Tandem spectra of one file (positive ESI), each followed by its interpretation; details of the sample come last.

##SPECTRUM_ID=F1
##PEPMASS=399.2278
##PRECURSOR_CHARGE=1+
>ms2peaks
107.049|30 "C7H7O+"
108.081|14 "C7H10N+"
126.091|4
150.091|14 "C9H12NO+"
168.102|100 "C9H14NO2+"
274.144|16 "C16H20NO3+"
275.175|15 "C16H23N2O2+"
293.186|37 "C16H25N2O3+"
399.227|2 "precursor"
//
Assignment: Likely formula C23H30N2O4 ([M+H]+, ion C23H31N2O4+). Confidence 0.85. RT = 3.8 min

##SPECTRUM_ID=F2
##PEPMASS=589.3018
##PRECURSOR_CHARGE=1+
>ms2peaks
121.088|2
211.123|3
297.122|5 "C17H17N2O3+"
299.139|14 "C17H19N2O3+"
301.155|6 "C17H21N2O3+"
333.184|21
346.191|41 "C22H24N3O+"
348.207|50 "C22H26N3O+"
392.197|15 "C23H26N3O3+"
405.205|10
406.213|24 "C24H28N3O3+"
421.236|20
447.214|7
464.218|100 "C26H30N3O5+"
465.226|47
466.234|7 "C26H32N3O5+"
589.302|26 "precursor"
//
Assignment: Likely formula C33H40N4O6 ([M+H]+, ion C33H41N4O6+). Likely class: Tetrapyrroles and derivatives. Confidence 0.84. RT = 3.8 min.
Structure candidates for C33H40N4O6 [M+H]+, most likely first: CC=C1C(=CC2=NC(=Cc3[nH]c(CC4NC(=O)C(CC)=C4C)c(C)c3CCC(=O)O)C(CCC(=O)O)=C2C)NC(=O)C1C (in silico) (0.10) | not listed (0.90)

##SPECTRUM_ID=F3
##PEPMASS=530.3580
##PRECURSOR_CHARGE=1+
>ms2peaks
110.071|54 "C5H8N3+"
156.077|100 "C6H10N3O2+"
339.268|5 "C24H35O+"
494.336|13 "C30H44N3O3+ (loss of 2 H2O)"
512.347|17 "C30H46N3O4+ (loss of H2O)"
530.359|40 "precursor"
//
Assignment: [M+H]+ of C30H47N3O5; probably His-CDCA, CC(CCC(=O)NC(Cc1cnc[nH]1)C(=O)O)C1CCC2C3C(O)CC4CC(O)CCC4(C)C3CCC12C or a near isomer. Likely class: Steroids and steroid derivatives. Confidence 0.83. RT = 3.9 min

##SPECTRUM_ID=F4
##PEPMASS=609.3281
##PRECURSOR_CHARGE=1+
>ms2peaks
108.081|14 "C7H10N+"
123.044|10 "C7H7O2+"
126.092|6 "C7H12NO+"
148.076|26 "C9H10NO+"
150.091|18 "C9H12NO+"
166.086|100 "C9H12NO2+"
168.102|70 "C9H14NO2+"
180.102|34 "C10H14NO2+"
203.872|7
269.980|7
273.160|11 "C16H21N2O2+"
275.175|17 "C16H23N2O2+"
291.169|38 "C16H23N2O3+"
293.186|35 "C16H25N2O3+"
301.154|25 "C17H21N2O3+"
303.171|9 "C17H23N2O3+"
312.142|6
383.911|8
439.084|8
//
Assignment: Likely formula C33H44N4O7 ([M+H]+, ion C33H45N4O7+). Likely class: Tetrapyrroles and derivatives. Confidence 0.86. RT = 3.9 min.
Structure candidates for C33H44N4O7 [M+H]+, most likely first: CCC1=C(C)C(Cc2[nH]c(Cc3[nH]c(CC4NC(=O)C(C)=C4CCO)c(C)c3CCC(=O)O)c(CCC(=O)O)c2C)NC1=O (0.10) | not listed (0.90)

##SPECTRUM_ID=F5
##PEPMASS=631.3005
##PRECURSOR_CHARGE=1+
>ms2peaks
107.049|15 "C7H7O+"
123.044|16 "C7H7O2+"
124.076|10 "C7H10NO+"
134.096|3
180.102|100 "C10H14NO2+"
282.149|3
298.143|3
303.170|34 "C17H23N2O3+"
324.159|3
340.155|2
342.170|7 "C20H24NO4+"
358.165|6 "C20H24NO5+"
506.217|22 "C29H32NO7+"
//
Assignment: Best ion formula, uncertain: C36H43N2O8+. Confidence 0.60. RT = 4.0 min

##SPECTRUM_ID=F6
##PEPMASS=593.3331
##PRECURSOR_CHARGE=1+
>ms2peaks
155.072|4
180.102|21 "C10H14NO2+"
243.839|4
249.041|4
264.141|4
285.159|5 "C17H21N2O2+"
301.155|5 "C17H21N2O3+"
303.169|6
343.165|35 "C19H23N2O4+"
344.131|7
344.173|100 "C19H24N2O4+•"
345.173|5
468.249|9 "C26H34N3O5+"
469.260|5
593.336|21 "precursor"
//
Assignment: Tentatively Urobilinogen, CCC1=C(C)C(Cc2[nH]c(Cc3[nH]c(CC4NC(=O)C(C)=C4CC)c(C)c3CCC(=O)O)c(CCC(=O)O)c2C)NC1=O (C33H44N4O6, [M+H]+). Likely class: Tetrapyrroles and derivatives. Confidence 0.60. RT = 4.0 min.
Structure candidates for C33H44N4O6 [M+H]+, most likely first: Urobilinogen, CCC1=C(C)C(Cc2[nH]c(Cc3[nH]c(CC4NC(=O)C(C)=C4CC)c(C)c3CCC(=O)O)c(CCC(=O)O)c2C)NC1=O (0.60) | CCC=C(C)C(Cc1[nH]c(C=C2N=C(CC3NC(=O)C(C)=C3CC)C(C)=C2CCC(=O)O)c(CCC(=O)O)c1C)NC=O (0.05) | not listed (0.35)

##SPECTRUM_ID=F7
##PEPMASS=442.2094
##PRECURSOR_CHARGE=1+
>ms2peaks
61.021|1
81.033|2 "C5H5O+"
123.044|2 "C7H7O2+"
130.065|7 "C9H8N+"
146.058|4 "C7H9NNaO+"
147.066|3
180.100|2 "C8H15NNaO2+"
188.068|16 "C9H11NNaO2+"
189.076|8 "C9H12NNaO2+•"
202.084|36 "C10H13NNaO2+"
211.195|2
217.998|2
273.138|2 "C19H17N2+"
281.164|3
313.152|15 "C16H22N2NaO3+"
317.126|38 "C18H18N2NaO2+"
325.152|16 "C17H22N2NaO3+"
333.149|2 "C22H21O3+"
341.828|2
442.210|100 "precursor"
//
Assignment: Likely formula C25H29N3O3 ([M+Na]+, ion C25H29N3NaO3+). Confidence 0.76. RT = 4.2 min

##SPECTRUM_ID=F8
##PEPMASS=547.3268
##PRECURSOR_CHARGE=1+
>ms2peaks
86.021|3
88.915|2
124.076|13 "C7H10NO+"
134.096|12 "C9H12N+"
180.102|100 "C10H14NO2+"
257.166|25 "C16H21N2O+"
272.151|3
297.160|6 "C18H21N2O2+"
298.169|3
303.170|43 "C17H23N2O3+"
422.243|8 "C25H32N3O3+"
//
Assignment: Best ion formula, uncertain: C32H43N4O4+. Confidence 0.58. RT = 4.3 min

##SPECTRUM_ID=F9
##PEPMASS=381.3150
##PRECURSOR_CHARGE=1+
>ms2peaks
81.070|12 "C6H9+"
93.070|8 "C7H9+"
95.086|11 "C7H11+"
105.070|7 "C8H9+"
107.086|9 "C8H11+"
109.101|20 "C8H13+"
119.086|9 "C9H11+"
121.101|6 "C9H13+"
133.101|7 "C10H13+"
145.101|14 "C11H13+"
147.117|9 "C11H15+"
155.070|17
159.117|14 "C12H15+"
161.132|8 "C12H17+"
173.133|8 "C13H17+"
199.148|7 "C15H19+"
213.164|9 "C16H21+"
227.179|7 "C17H23+"
253.195|9 "C19H25+"
255.209|7
363.304|13 "C27H39+ (loss of H2O)"
381.315|100 "precursor"
//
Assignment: Likely formula C27H44O3 ([M+H-2H2O]+, ion C27H41O+). Likely class: Steroids and steroid derivatives. Confidence 0.82. RT = 4.3 min

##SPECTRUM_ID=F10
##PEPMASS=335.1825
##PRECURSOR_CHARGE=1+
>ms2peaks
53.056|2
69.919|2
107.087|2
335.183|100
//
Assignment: Best ion formula, uncertain: C17H28NaO5+. RT = 4.3 min

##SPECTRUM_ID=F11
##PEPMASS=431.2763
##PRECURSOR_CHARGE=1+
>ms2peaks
50.062|2
67.055|3 "C5H7+"
81.070|6 "C6H9+"
93.070|5 "C7H9+"
95.085|5 "C7H11+"
105.070|5 "C8H9+"
107.086|6 "C8H11+"
119.086|5 "C9H11+"
133.101|7 "C10H13+"
145.101|5 "C11H13+"
149.133|5 "C11H17+"
159.117|7 "C12H15+"
161.133|3 "C12H17+"
199.149|5 "C15H19+"
213.163|5 "C16H21+"
255.212|5
367.300|8
413.264|15
413.311|38
431.276|100 "precursor"
//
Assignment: Best ion formula, uncertain: C24H40NaO5+. Confidence 0.82. RT = 4.4 min

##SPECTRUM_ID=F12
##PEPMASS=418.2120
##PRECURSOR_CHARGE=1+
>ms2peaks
95.085|2
130.065|100 "C9H8N+"
201.869|2
229.134|14 "C14H17N2O+"
271.145|4
289.155|68 "C16H21N2O3+"
294.136|16 "C18H18N2O2+•"
301.154|15 "C17H21N2O3+"
352.852|2
399.317|2
418.213|14 "precursor"
//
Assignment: Likely formula C25H27N3O3 ([M+H]+, ion C25H28N3O3+). Confidence 0.87. RT = 4.4 min

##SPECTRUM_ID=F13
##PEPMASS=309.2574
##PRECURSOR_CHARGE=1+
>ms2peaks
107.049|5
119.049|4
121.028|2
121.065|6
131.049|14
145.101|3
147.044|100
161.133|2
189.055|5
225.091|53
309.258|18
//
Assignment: The ion is C23H33+. Another ion of the same compound would help confirm this. Much of the strong signal is not assigned to this ion. RT = 4.5 min

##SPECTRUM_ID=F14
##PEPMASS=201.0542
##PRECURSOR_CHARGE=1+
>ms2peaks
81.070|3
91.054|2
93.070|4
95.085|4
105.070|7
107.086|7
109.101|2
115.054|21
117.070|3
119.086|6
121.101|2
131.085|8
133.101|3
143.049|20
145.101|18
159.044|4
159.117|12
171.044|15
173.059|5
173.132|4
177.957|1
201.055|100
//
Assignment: [M+H-H2O]+ of C12H10O4, probably Piperic Acid, O=C(O)C=CC=Cc1ccc2c(c1)OCO2. RT = 4.6 min

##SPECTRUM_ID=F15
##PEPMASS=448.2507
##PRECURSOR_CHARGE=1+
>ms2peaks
67.054|27 "C5H7+"
79.054|33 "C6H7+"
81.070|25 "C6H9+"
86.006|13 "C3H4NS+"
91.054|22 "C7H7+"
93.070|27 "C7H9+"
95.086|18 "C7H11+"
105.070|21 "C8H9+"
107.086|18 "C8H11+"
116.071|29 "C5H10NO2+"
117.070|20 "C9H9+"
119.086|19 "C9H11+"
122.027|36 "C3H8NO2S+"
129.070|12 "C10H9+"
131.085|24 "C10H11+"
132.011|100 "C4H6NO2S+"
133.101|13 "C10H13+"
143.085|12 "C11H11+"
157.101|17 "C12H13+"
388.231|16 "C23H34NO2S+ (loss of C2H4O2)"
402.244|31
448.249|42 "precursor"
//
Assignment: Best ion formula, uncertain: C25H38NO4S+. This scan alone may not settle the call. Confidence 0.77. RT = 4.8 min

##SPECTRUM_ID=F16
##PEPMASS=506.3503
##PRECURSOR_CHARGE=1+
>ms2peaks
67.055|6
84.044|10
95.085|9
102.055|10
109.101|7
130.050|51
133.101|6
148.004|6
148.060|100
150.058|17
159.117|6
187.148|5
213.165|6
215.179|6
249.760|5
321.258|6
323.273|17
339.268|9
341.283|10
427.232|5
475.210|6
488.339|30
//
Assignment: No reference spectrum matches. Ranked ion formulas (unconfirmed): C26H52NO6S+ (83% of fragment height). Top candidate: [M+H]+ of C26H51NO6S. Under C26H52NO6S+: main product ions: 488.339 C26H50NO5S+, 341.283 C24H37O+, 339.268 C24H35O+, 323.273 C24H35+, 215.179 C16H23+, 187.148 C14H19+, 159.117 C12H15+, 150.058 C5H12NO2S+, 148.060 C5H10NO4+, 133.101 C10H13+, 130.050 C5H8NO3+, 109.101 C8H13+, 102.055 C4H8NO2+, 95.085 C7H11+, 84.044 C4H6NO+, 67.055 C5H7+. RT = 4.8 min

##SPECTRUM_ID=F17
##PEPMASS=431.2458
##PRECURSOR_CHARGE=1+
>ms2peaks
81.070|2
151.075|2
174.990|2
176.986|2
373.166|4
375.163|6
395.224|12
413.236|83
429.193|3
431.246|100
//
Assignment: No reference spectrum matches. Ranked ion formulas (unconfirmed): C22H39O6S+ (56% of fragment height). Losses from the precursor: H2O to 413.236, 2 H2O to 395.224. RT = 4.9 min

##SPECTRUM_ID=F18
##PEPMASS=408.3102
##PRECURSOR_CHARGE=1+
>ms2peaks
107.086|3
109.101|3
121.101|2
133.101|2
135.116|3
145.101|2
147.117|3
159.117|3
199.148|2
211.149|2
213.164|7 "C16H21+"
223.149|2
227.179|3
229.159|3
267.211|2
285.222|3
313.216|3
319.242|8 "C24H31+ (loss of H11NO4)"
337.253|40 "C24H33O+ (loss of H9NO3)"
355.263|100 "C24H35O2+ (loss of 2 H2O + NH3)"
373.274|39 "C24H37O3+ (loss of H2O + NH3)"
408.312|8 "precursor"
//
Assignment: [M+NH4]+ of C24H38O4; a weak lead is 7alpha-hydroxy-3-oxo-5beta-cholan-24-oate, CC(CCC(=O)O)C1CCC2C3C(O)CC4CC(=O)CCC4(C)C3CCC12C or something close to it. Likely class: Steroids and steroid derivatives. Confidence 0.68. RT = 4.9 min.
Structure candidates for C24H38O4 [M+NH4]+, most likely first: Apocholic acid, CC(CCC(=O)O)C1CCC2=C3CCC4CC(O)CCC4(C)C3CC(O)C21C (0.30) | 7alpha-hydroxy-3-oxo-5beta-cholan-24-oate, CC(CCC(=O)O)C1CCC2C3C(O)CC4CC(=O)CCC4(C)C3CCC12C (0.12) | not listed (0.58)

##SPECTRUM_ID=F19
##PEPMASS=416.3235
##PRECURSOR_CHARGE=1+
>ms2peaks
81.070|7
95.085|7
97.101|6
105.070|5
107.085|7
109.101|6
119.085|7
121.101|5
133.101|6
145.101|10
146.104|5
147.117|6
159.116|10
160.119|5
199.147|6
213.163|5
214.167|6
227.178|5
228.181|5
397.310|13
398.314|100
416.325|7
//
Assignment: The ion is C27H43O3+. What was isolated is the M+1 isotope of that ion. RT = 5.0 min

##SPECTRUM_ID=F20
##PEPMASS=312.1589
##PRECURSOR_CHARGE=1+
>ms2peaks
69.070|14 "C5H9+"
84.081|6 "C5H10N+ tetrahydropyridinium (piperidine type)"
86.097|7 "C5H12N+ (piece *N1CCCCC1)"
112.076|52 "C6H10NO+ (piece *C(=O)N1CCCCC1)"
131.049|7 "C9H7O+"
141.070|18 "C11H9+"
161.060|5 "C10H9O2+"
164.107|4
169.065|50 "C12H9O+"
187.075|3
197.060|19 "C13H9O2+"
199.075|18 "C13H11O2+ (piece *C=CC=CC=Cc1ccc2c(c1)OCO2)"
227.070|100 "C14H11O3+ (piece *C(=O)C=CC=CC=Cc1ccc2c(c1)OCO2)"
312.159|26 "precursor"
//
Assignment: [M+H]+ of C19H21NO3, probably Piperettine, O=C(C=CC=CC=Cc1ccc2c(c1)OCO2)N1CCCCC1. Likely class: Benzodioxoles. Confidence 0.72. RT = 5.0 min.
Structure candidates for C19H21NO3 [M+H]+, most likely first: Piperettine, O=C(C=CC=CC=Cc1ccc2c(c1)OCO2)N1CCCCC1 (0.72) | not listed (0.28)

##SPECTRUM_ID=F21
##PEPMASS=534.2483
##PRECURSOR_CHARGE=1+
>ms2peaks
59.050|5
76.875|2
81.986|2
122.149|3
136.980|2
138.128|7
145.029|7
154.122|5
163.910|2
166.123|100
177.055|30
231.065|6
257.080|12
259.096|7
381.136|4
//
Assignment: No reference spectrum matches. Ranked ion formulas (unconfirmed): C31H36NO7+ (77% of fragment height). Top candidate: [M+H]+ of C31H35NO7. Under C31H36NO7+: main product ions: 259.096 C15H15O4+, 257.080 C15H13O4+, 231.065 C13H11O4+, 177.055 C10H9O3+, 166.123 C10H16NO+, 154.122 C9H16NO+, 145.029 C9H5O2+, 138.128 C9H16N+, 59.050 C3H7O+. RT = 5.2 min

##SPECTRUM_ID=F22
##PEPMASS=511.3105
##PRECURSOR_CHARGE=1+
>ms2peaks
57.034|15 "C3H5O+"
59.050|100 "C3H7O+"
81.034|43 "C5H5O+"
83.049|9 "C5H7O+"
85.028|10 "C4H5O2+"
87.044|24 "C4H7O2+"
97.028|9 "C5H5O2+"
101.060|70 "C5H9O2+"
109.028|36 "C6H5O2+"
111.044|9 "C6H7O2+"
113.060|19 "C6H9O2+"
115.075|25 "C6H11O2+"
117.091|30 "C6H13O2+"
127.039|12 "C6H7O3+"
139.075|25 "C8H11O2+"
143.070|33 "C7H11O3+"
159.102|10 "C8H15O3+"
167.070|79 "C9H11O3+"
185.081|21 "C9H13O4+"
225.113|13 "C12H17O4+"
243.123|7 "C12H19O5+"
417.248|13 "C21H37O8+ (loss of C3H10O3)"
//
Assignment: Best ion formula, uncertain: C24H47O11+. Confidence 0.58. RT = 5.3 min

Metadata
Species: Homo sapiens
MS platform: Q Exactive
Time: day 0 of diet
Treatment: Rox diet
Clinical group: rheumatoid arthritis
Material: feces
Title: Pilot Data - Human Rheumatoid arthritis
Keywords: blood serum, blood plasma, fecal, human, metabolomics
